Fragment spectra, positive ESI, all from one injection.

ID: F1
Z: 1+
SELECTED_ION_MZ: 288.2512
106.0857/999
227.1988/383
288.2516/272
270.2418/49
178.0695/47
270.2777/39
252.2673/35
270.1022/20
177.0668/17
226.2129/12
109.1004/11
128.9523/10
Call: [M+H]+ of C16H33NO3; probably Lauryl diethanolamide, CCCCCCCCCCCC(=O)N(CCO)CCO or a near isomer. Likely class: Fatty Acyls. Eluted at 451 s.
Structure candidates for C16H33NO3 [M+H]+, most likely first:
- Lauryl diethanolamide, CCCCCCCCCCCC(=O)N(CCO)CCO: 0.43
- not listed: 0.57
Fragment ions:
- 106.0857: C4H12NO2+
- 227.1988: C14H27O2+
- 270.2418: C16H32NO2+
- 288.2516: C16H34NO3+ (precursor)

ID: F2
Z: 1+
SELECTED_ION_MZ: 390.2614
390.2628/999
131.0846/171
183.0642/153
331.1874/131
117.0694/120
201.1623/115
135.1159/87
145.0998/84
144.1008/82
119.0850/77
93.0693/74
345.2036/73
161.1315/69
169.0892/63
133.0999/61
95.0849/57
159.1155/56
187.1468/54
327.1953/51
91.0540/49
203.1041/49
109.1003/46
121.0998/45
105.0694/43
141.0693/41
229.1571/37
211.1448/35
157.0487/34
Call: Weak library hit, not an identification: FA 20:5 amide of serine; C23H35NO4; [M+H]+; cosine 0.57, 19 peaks. Tentative formulas, best first: C23H36NO4+ (score 0.72, explains 88%). Under C23H36NO4+: main product ions: 345.2036 C21H29O4+, 331.1874 C20H27O4+, 229.1571 C16H21O+, 201.1623 C15H21+, 187.1468 C14H19+, 183.0642 C9H11O4+, 161.1315 C12H17+, 159.1155 C12H15+, 157.0487 C7H9O4+, 145.0998 C11H13+, 144.1008 C7H14NO2+, 141.0693 C11H9+, 135.1159 C10H15+, 133.0999 C10H13+, 131.0846 C10H11+, 121.0998 C9H13+, 119.0850 C9H11+, 117.0694 C9H9+, 109.1003 C8H13+, 105.0694 C8H9+, 95.0849 C7H11+, 93.0693 C7H9+, 91.0540 C7H7+. Mass differences fit C2H7N to 345.2036. Eluted at 490 s.

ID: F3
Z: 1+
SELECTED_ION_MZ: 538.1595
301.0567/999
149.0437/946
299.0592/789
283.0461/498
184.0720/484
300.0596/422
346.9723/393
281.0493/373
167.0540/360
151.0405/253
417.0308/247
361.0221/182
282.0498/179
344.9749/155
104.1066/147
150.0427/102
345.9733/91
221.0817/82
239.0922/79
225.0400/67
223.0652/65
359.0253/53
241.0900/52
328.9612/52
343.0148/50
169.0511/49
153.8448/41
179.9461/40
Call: Low-mass fragments fit 149.0437 C5H9O5+, 104.1066 C5H14NO+. Eluted at 497 s.

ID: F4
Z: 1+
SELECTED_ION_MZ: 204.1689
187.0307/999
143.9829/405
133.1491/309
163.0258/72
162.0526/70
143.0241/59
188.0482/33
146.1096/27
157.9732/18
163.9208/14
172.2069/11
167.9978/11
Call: Composition C9H22N3O2+; not identified further. A better scan would help confirm this. Much of the strong signal is not assigned to this ion. Eluted at 490 s.

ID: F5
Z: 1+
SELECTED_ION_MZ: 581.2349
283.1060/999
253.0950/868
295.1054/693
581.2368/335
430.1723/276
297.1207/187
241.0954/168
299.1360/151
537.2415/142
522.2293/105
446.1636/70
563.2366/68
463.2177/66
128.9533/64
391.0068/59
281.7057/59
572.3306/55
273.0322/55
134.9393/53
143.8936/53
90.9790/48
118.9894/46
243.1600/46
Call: Likely formula C33H32N4O6 ([M+H]+, ion C33H33N4O6+). Likely class: Tetrapyrroles and derivatives. Eluted at 464 s.
Structure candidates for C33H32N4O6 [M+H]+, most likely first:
- C#CC1=C(C)C(=O)NC1=Cc1[nH]c(C=C2N=C(C=C3NC(=O)C(C=C)=C3C)C(C)=C2CCC(=O)O)c(CCC(=O)O)c1C (in silico): 0.07
- C=CC1=C(C)C(=Cc2[nH]c(C=C3NC(=O)C(C=CC(=O)O)=C3C)c(C)c2C=C)N=C1C=C1NC(=O)C(CCC(=O)O)=C1C (in silico): 0.03
- not listed: 0.90
Fragment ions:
- 241.0954: C14H13N2O2+
- 253.0950: C15H13N2O2+
- 283.1060: C16H15N2O3+
- 295.1054: C17H15N2O3+
- 297.1207: C17H17N2O3+
- 299.1360: C17H19N2O3+
- 430.1723: C25H24N3O4+
- 446.1636: C32H20N3+
- 581.2368: C33H33N4O6+ (precursor)

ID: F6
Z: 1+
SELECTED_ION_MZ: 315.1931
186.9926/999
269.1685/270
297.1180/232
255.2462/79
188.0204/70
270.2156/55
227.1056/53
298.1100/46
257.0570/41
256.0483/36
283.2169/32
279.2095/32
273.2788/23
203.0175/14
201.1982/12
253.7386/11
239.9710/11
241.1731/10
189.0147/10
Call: Composition C20H27O3+; not identified further. A better scan would help confirm this. Much of the strong signal is not assigned to this ion. Eluted at 446 s.

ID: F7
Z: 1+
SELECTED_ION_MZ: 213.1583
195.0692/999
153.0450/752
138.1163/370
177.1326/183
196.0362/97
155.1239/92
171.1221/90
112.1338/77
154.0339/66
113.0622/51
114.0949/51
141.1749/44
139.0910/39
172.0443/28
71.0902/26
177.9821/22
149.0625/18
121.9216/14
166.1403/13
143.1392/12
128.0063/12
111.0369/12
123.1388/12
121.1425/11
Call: Composition C11H21N2O2+; not identified further. A better scan would help confirm this. Much of the strong signal is not assigned to this ion. Eluted at 457 s.

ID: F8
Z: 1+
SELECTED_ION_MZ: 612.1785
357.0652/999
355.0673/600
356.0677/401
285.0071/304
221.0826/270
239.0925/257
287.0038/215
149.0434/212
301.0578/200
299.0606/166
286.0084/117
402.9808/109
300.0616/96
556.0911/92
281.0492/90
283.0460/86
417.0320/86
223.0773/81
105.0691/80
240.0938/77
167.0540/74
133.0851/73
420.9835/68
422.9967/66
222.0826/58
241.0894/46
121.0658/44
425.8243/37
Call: Low-mass fragments fit 133.0851 C6H13O3+, 105.0691 C8H9+. Eluted at 481 s.

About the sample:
Source: Mus musculus
Preparation in this study: Modified Folch chloroform-methanol-water extraction; lipid layer in methanol; nanoUPLC HSS T3 column, 90 min gradient; Velos Orbitrap, HCD and CID, positive mode.
Study design: Lipidomics of mouse lungs during normal postnatal development, comparing post-natal day 7, day 14 and adult animals. Lipid fractions from a modified Folch extraction were analysed by LC-MS/MS.
This injection: method: LC-MS/MS lipidomics, HSS T3 column, Velos Orbitrap, positive mode; strain: C57BL/6J; material: lung
Study: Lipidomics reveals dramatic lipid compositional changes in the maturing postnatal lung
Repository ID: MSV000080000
